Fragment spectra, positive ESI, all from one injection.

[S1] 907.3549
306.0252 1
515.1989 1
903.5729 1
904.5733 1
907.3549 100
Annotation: Best ion formula, uncertain: C42H60NaO20+. This scan alone may not settle the call. Elutes at 393 s.

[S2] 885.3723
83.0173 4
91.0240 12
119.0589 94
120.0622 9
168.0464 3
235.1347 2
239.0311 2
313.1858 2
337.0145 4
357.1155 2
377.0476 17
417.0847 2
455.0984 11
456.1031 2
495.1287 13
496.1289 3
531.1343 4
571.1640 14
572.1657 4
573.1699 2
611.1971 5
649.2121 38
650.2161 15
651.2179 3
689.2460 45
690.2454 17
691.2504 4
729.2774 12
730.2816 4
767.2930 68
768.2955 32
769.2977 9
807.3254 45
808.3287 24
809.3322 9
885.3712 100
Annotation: Best ion formula, uncertain: C42H61O20+. This ion alone may not settle the call. Elutes at 394 s.

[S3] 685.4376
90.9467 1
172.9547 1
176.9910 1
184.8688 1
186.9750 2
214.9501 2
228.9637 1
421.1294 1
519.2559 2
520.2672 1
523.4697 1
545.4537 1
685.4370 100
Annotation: Best ion formula, uncertain: C42H63NaO4P+. This ion alone may not settle the call. Elutes at 411 s.

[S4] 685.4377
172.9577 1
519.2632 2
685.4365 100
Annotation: [M+Na]+ of C42H63O4P; best candidate, uncertain: Tris(2,4-di-tert-butylphenyl)phosphate, CC(C)(C)c1ccc(OP(=O)(Oc2ccc(C(C)(C)C)cc2C(C)(C)C)Oc2ccc(C(C)(C)C)cc2C(C)(C)C)c(C(C)(C)C)c1. This ion alone may not settle the call. Estimated probability 0.60. Elutes at 435 s.

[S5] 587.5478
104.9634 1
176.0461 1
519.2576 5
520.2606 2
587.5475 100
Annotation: Likely inorganic or metal-containing ion. This scan alone may not settle the call. Estimated probability 0.78. Elutes at 437 s.

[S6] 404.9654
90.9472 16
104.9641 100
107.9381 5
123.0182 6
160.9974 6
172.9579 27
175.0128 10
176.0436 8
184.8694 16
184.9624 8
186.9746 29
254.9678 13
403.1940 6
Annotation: Likely inorganic or metal-containing ion. Estimated probability 0.80. Elutes at 456 s.

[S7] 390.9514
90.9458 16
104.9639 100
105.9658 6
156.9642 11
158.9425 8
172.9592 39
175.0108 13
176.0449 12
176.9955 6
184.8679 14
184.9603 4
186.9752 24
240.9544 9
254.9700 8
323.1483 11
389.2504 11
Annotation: Likely inorganic or metal-containing ion. Estimated probability 0.80. Elutes at 462 s.

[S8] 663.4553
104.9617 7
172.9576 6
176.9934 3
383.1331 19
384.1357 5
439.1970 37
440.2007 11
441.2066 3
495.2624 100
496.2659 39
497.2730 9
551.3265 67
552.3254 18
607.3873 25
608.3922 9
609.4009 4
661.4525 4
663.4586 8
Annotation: Best ion formula, uncertain: C42H64O4P+. The call may need more than this one scan. Elutes at 506 s.

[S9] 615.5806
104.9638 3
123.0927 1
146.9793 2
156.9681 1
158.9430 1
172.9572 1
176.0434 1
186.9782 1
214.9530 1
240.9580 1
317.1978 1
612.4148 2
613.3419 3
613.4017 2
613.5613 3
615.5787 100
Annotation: Likely inorganic or metal-containing ion. This scan alone may not settle the call. Estimated probability 0.78. Elutes at 531 s.

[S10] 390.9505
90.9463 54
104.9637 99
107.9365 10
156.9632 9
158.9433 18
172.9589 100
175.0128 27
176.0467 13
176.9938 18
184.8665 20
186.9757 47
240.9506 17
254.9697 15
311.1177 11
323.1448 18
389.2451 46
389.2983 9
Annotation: Likely inorganic or metal-containing ion. Estimated probability 0.80. Elutes at 548 s.

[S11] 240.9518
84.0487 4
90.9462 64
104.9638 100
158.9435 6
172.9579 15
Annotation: Likely inorganic or metal-containing ion. Estimated probability 0.80. Elutes at 561 s.

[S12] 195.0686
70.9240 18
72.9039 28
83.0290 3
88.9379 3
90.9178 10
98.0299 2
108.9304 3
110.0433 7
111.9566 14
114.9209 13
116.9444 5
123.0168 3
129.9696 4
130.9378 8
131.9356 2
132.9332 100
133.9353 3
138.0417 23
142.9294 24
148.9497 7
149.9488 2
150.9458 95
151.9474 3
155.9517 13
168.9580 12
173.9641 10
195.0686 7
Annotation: Likely inorganic or metal-containing ion. Estimated probability 0.80. Elutes at 570 s.

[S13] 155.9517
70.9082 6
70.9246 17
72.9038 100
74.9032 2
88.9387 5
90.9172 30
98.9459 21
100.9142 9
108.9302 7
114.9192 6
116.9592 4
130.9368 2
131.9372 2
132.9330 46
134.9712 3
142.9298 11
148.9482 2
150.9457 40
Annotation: Likely inorganic or metal-containing ion. Estimated probability 0.80. Elutes at 570 s.

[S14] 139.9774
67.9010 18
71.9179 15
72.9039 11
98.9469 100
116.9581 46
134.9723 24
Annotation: Likely inorganic or metal-containing ion. Estimated probability 0.80. Elutes at 574 s.

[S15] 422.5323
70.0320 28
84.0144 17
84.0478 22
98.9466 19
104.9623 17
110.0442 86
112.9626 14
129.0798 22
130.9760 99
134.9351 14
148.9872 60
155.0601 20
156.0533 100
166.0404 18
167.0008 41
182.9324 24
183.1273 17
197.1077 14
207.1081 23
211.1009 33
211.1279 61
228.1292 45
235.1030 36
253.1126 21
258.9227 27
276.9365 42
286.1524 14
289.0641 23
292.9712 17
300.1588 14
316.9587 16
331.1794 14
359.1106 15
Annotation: Likely inorganic or metal-containing ion. This scan alone may not settle the call. Estimated probability 0.78. Elutes at 595 s.

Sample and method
Source: Paenibacillus
Acquired on: impact HD
Preparation in this study: Culture extracts by C18 SPE eluted with methanol; UltiMate 3000 UPLC, Kinetex C18 column (50x2.1 mm), Bruker maXis Impact Q-TOF, ESI positive mode.
Study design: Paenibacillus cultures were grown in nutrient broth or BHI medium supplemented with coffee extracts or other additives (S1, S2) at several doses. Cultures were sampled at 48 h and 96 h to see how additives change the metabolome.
Sample metadata: material: bacterial culture extract; time: 48 h; medium: Nutrient Broth
Data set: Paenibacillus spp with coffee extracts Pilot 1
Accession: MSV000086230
